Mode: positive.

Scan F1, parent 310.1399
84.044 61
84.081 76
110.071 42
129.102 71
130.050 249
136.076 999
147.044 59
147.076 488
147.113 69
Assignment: [M+H]+ of C14H19N3O5; probably tyrosylglutamine, NC(=O)CCC(NC(=O)C(N)Cc1ccc(O)cc1)C(=O)O or a near isomer. Class: Carboxylic acids and derivatives. Eluted at 0.7 min.
Ranked candidates for C14H19N3O5 [M+H]+: tyrosylglutamine, NC(=O)CCC(NC(=O)C(N)Cc1ccc(O)cc1)C(=O)O (76%); none of these (24%)
Fragment ions: m/z 147.113 C6H15N2O2+; m/z 147.076 C5H11N2O3+; m/z 147.044 C9H7O2+; m/z 136.076 C8H10NO+; m/z 130.050 C5H8NO3+; m/z 129.102 C6H13N2O+; m/z 110.071 C5H8N3+; m/z 84.081 C5H10N+; m/z 84.044 C4H6NO+

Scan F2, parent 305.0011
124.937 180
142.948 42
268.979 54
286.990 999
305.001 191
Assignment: Neutral losses: H2O to 286.990, C6H12O6 to 124.937. Candidate ion formulas, none certain: C15H7ClFO4+, score 0.33; C7H15O7P2S+, score 0.12. Eluted at 0.6 min.

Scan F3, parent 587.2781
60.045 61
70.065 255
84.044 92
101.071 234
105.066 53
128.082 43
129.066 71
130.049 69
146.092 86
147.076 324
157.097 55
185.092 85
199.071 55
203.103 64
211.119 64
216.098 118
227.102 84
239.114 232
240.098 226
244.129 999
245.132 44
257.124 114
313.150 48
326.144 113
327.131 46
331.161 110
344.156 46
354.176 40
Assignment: Tentative composition C23H39N8O10+. Eluted at 1.5 min.
Ranked candidates for C23H38N8O10 [M+H]+: NC(=O)CCC(N)C(=O)NC(CO)C(=O)NC(CCC(N)=O)C(=O)N1CCCC1C(=O)NC(CCC(N)=O)C(=O)O (in silico) (11%); CC(NC(=O)CNC(=O)C(CC(N)=O)NC(=O)C(NC(=O)C(N)CCC(N)=O)C(C)O)C(=O)N1CCCC1C(=O)O (3%); none of these (86%)
Fragment ions: m/z 326.144 C12H24NO9+; m/z 257.124 C10H17N4O4+; m/z 244.129 C10H18N3O4+; m/z 240.098 C10H14N3O4+; m/z 239.114 C10H15N4O3+; m/z 227.102 C10H15N2O4+; m/z 216.098 C8H14N3O4+; m/z 211.119 C9H15N4O2+; m/z 199.071 C8H11N2O4+; m/z 185.092 C8H13N2O3+; m/z 157.097 C7H13N2O2+; m/z 147.076 C5H11N2O3+; m/z 146.092 C5H12N3O2+; m/z 130.049 C5H8NO3+; m/z 129.066 C5H9N2O2+; m/z 128.082 C5H10N3O+; m/z 105.066 C3H9N2O2+; m/z 101.071 C4H9N2O+; m/z 84.044 C4H6NO+; m/z 70.065 C4H8N+; m/z 60.045 C2H6NO+

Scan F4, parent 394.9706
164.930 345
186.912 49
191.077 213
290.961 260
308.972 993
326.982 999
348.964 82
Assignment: Likely inorganic or metal-containing ion. Eluted at 0.6 min.

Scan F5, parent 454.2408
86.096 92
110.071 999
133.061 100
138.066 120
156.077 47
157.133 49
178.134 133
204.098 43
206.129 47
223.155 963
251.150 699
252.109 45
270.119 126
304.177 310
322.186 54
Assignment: Likely formula C19H31N7O6 ([M+H]+, ion C19H32N7O6+). Class: Polypeptides. Eluted at 1.4 min.
Fragment ions: m/z 322.186 C15H24N5O3+; m/z 304.177 C15H22N5O2+; m/z 270.119 C10H16N5O4+; m/z 252.109 C10H14N5O3+; m/z 251.150 C12H19N4O2+; m/z 223.155 C11H19N4O+; m/z 206.129 C11H16N3O+; m/z 204.098 C7H14N3O4+; m/z 178.134 C10H16N3+; m/z 157.133 C8H17N2O+; m/z 156.077 C6H10N3O2+; m/z 138.066 C6H8N3O+; m/z 133.061 C4H9N2O3+; m/z 110.071 C5H8N3+; m/z 86.096 C5H12N+

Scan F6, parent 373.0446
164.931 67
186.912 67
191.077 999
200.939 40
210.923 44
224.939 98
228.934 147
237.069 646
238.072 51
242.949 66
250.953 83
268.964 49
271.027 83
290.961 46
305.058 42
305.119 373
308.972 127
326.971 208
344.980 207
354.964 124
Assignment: Likely inorganic or metal-containing ion. Eluted at 0.6 min.

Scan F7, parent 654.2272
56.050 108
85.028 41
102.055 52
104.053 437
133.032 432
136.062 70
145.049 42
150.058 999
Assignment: By mass alone: 136.062 C5H6N5+, 102.055 C4H8NO2+, 56.050 C3H6N+. Eluted at 0.8 min.

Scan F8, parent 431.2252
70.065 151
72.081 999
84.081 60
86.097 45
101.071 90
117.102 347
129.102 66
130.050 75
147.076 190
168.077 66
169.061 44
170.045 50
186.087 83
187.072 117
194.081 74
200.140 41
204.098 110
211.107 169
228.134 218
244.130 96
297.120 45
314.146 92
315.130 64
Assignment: Likely formula C17H30N6O7 ([M+H]+, ion C17H31N6O7+). Class: Polypeptides. A better scan would help confirm this. Eluted at 1.4 min.
Ranked candidates for C17H30N6O7 [M+H]+: CCC(C)C(N)C(=O)NC(C)C(=O)NC(CC(N)=O)C(=O)NC(CC(N)=O)C(=O)O (in silico) (18%); none of these (82%)
Fragment ions: m/z 315.130 C12H19N4O6+; m/z 314.146 C12H20N5O5+; m/z 297.120 C12H17N4O5+; m/z 244.130 C10H18N3O4+; m/z 228.134 C10H18N3O3+; m/z 211.107 C10H15N2O3+; m/z 204.098 C7H14N3O4+; m/z 200.140 C9H18N3O2+; m/z 194.081 C10H12NO3+; m/z 186.087 C7H12N3O3+; m/z 170.045 C7H8NO4+; m/z 169.061 C7H9N2O3+; m/z 168.077 C7H10N3O2+; m/z 147.076 C5H11N2O3+; m/z 130.050 C5H8NO3+; m/z 129.102 C6H13N2O+; m/z 117.102 C5H13N2O+; m/z 101.071 C4H9N2O+; m/z 86.097 C5H12N+; m/z 84.081 C5H10N+; m/z 72.081 C4H10N+; m/z 70.065 C4H8N+

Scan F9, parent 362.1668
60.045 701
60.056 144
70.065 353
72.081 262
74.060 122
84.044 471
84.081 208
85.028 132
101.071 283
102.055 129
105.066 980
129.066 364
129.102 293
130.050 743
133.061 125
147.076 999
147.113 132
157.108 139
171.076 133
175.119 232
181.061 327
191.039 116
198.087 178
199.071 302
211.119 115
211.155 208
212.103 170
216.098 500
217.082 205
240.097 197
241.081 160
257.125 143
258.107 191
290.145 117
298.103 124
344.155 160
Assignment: Likely formula C13H23N5O7 ([M+H]+, ion C13H24N5O7+). Eluted at 0.7 min.
Ranked candidates for C13H23N5O7 [M+H]+: Ser-Gln-Gln, NC(=O)CCC(NC(=O)C(CCC(N)=O)NC(=O)C(N)CO)C(=O)O (32%); Gln-Ser-Gln, NC(=O)CCC(N)C(=O)NC(CO)C(=O)NC(CCC(N)=O)C(=O)O (9%); Asn-Thr-Gln, CC(O)C(NC(=O)C(N)CC(N)=O)C(=O)NC(CCC(N)=O)C(=O)O (7%); none of these (52%)
Fragment ions: m/z 344.155 C13H22N5O6+; m/z 298.103 C12H16N3O6+; m/z 290.145 C10H20N5O5+; m/z 257.125 C10H17N4O4+; m/z 241.081 C10H13N2O5+; m/z 240.097 C10H14N3O4+; m/z 217.082 C8H13N2O5+; m/z 216.098 C8H14N3O4+; m/z 212.103 C9H14N3O3+; m/z 211.155 C10H19N4O+; m/z 211.119 C9H15N4O2+; m/z 199.071 C8H11N2O4+; m/z 198.087 C8H12N3O3+; m/z 181.061 C8H9N2O3+; m/z 175.119 C6H15N4O2+; m/z 171.076 C7H11N2O3+; m/z 157.108 C6H13N4O+; m/z 147.113 C6H15N2O2+; m/z 147.076 C5H11N2O3+; m/z 133.061 C4H9N2O3+; m/z 130.050 C5H8NO3+; m/z 129.102 C6H13N2O+; m/z 129.066 C5H9N2O2+; m/z 105.066 C3H9N2O2+; m/z 102.055 C4H8NO2+; m/z 101.071 C4H9N2O+; m/z 85.028 C4H5O2+; m/z 84.081 C5H10N+; m/z 84.044 C4H6NO+; m/z 74.060 C3H8NO+; m/z 72.081 C4H10N+; m/z 70.065 C4H8N+; m/z 60.045 C2H6NO+

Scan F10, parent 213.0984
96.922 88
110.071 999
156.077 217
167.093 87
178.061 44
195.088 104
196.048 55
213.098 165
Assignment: [M+H]+ of C8H12N4O3; probably Gly-his, NCC(=O)NC(Cc1cnc[nH]1)C(=O)O or a near isomer. Eluted at 0.6 min.
Ranked candidates for C8H12N4O3 [M+H]+: Gly-his, NCC(=O)NC(Cc1cnc[nH]1)C(=O)O (75%); none of these (25%)
Fragment ions: m/z 213.098 C8H13N4O3+ (precursor); m/z 195.088 C8H11N4O2+; m/z 178.061 C8H8N3O2+; m/z 167.093 C7H11N4O+; m/z 156.077 C6H10N3O2+; m/z 110.071 C5H8N3+

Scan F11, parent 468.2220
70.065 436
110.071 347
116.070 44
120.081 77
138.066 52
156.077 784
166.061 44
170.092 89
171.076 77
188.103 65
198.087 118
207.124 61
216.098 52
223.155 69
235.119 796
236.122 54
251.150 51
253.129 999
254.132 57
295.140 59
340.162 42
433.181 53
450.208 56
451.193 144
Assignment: By mass alone: 171.076 C7H11N2O3+, 170.092 C7H12N3O2+, 156.077 C6H10N3O2+, 138.066 C6H8N3O+, 120.081 C8H10N+, 110.071 C5H8N3+, 70.065 C4H8N+. Commonly read as 110.071 (histidine immonium), 70.065 (proline immonium), though other structures fit. Eluted at 2.1 min.

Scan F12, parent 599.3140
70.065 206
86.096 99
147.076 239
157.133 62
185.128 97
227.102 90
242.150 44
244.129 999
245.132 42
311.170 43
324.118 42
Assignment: Tentative composition C25H43N8O9+. A better scan would help confirm this. Eluted at 2.2 min.
Fragment ions: m/z 324.118 C14H18N3O6+; m/z 244.129 C10H18N3O4+; m/z 242.150 C11H20N3O3+; m/z 227.102 C10H15N2O4+; m/z 185.128 C9H17N2O2+; m/z 157.133 C8H17N2O+; m/z 147.076 C5H11N2O3+; m/z 86.096 C5H12N+; m/z 70.065 C4H8N+

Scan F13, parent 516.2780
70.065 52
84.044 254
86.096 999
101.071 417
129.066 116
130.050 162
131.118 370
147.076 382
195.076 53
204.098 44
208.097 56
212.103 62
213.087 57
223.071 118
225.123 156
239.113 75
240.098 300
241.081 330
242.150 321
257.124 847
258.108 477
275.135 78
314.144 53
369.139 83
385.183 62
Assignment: Likely formula C21H37N7O8 ([M+H]+, ion C21H38N7O8+). Class: Polypeptides. Eluted at 1.7 min.
Fragment ions: m/z 385.183 C15H25N6O6+; m/z 275.135 C10H19N4O5+; m/z 258.108 C10H16N3O5+; m/z 257.124 C10H17N4O4+; m/z 242.150 C11H20N3O3+; m/z 241.081 C10H13N2O5+; m/z 240.098 C10H14N3O4+; m/z 225.123 C11H17N2O3+; m/z 223.071 C10H11N2O4+; m/z 213.087 C9H13N2O4+; m/z 212.103 C9H14N3O3+; m/z 208.097 C11H14NO3+; m/z 204.098 C7H14N3O4+; m/z 195.076 C9H11N2O3+; m/z 147.076 C5H11N2O3+; m/z 131.118 C6H15N2O+; m/z 130.050 C5H8NO3+; m/z 129.066 C5H9N2O2+; m/z 101.071 C4H9N2O+; m/z 86.096 C5H12N+; m/z 84.044 C4H6NO+; m/z 70.065 C4H8N+

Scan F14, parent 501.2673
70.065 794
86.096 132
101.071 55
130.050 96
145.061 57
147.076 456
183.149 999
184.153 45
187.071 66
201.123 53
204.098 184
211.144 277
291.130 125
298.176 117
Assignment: Tentative composition C21H37N6O8+. Eluted at 2.1 min.
Ranked candidates for C21H36N6O8 [M+H]+: CC(C)CC(NC(=O)C1CCCN1)C(=O)NC(CO)C(=O)NC(CCC(N)=O)C(=O)NCC(=O)O (in silico) (13%); none of these (87%)
Fragment ions: m/z 298.176 C14H24N3O4+; m/z 291.130 C10H19N4O6+; m/z 211.144 C11H19N2O2+; m/z 204.098 C7H14N3O4+; m/z 201.123 C9H17N2O3+; m/z 187.071 C7H11N2O4+; m/z 183.149 C10H19N2O+; m/z 147.076 C5H11N2O3+; m/z 145.061 C5H9N2O3+; m/z 130.050 C5H8NO3+; m/z 101.071 C4H9N2O+; m/z 86.096 C5H12N+; m/z 70.065 C4H8N+

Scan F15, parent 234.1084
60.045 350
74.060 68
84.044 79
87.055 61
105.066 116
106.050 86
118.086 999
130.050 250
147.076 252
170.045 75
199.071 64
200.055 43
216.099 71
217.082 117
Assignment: [M+H]+ of C8H15N3O5; a weak lead is Ser-Gln, NC(=O)CCC(NC(=O)C(N)CO)C(=O)O or something close to it. Class: Carboxylic acids and derivatives. Eluted at 0.6 min.
Ranked candidates for C8H15N3O5 [M+H]+: Ser-Gln, NC(=O)CCC(NC(=O)C(N)CO)C(=O)O (57%); none of these (43%)
Fragment ions: m/z 217.082 C8H13N2O5+; m/z 199.071 C8H11N2O4+; m/z 170.045 C7H8NO4+; m/z 147.076 C5H11N2O3+; m/z 130.050 C5H8NO3+; m/z 118.086 C5H12NO2+; m/z 106.050 C3H8NO3+; m/z 105.066 C3H9N2O2+; m/z 87.055 C3H7N2O+; m/z 84.044 C4H6NO+; m/z 74.060 C3H8NO+; m/z 60.045 C2H6NO+

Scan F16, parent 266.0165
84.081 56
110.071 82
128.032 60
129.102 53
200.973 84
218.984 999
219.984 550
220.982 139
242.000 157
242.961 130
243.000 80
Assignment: Likely inorganic or metal-containing ion. Eluted at 0.6 min.

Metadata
Species named by the depositors: Mammalia
Acquired on: Q Exactive
Sample: method: LC-MS/MS, Q Exactive, DDA; extract: 50% methanol; material: in vitro digested food
Dataset: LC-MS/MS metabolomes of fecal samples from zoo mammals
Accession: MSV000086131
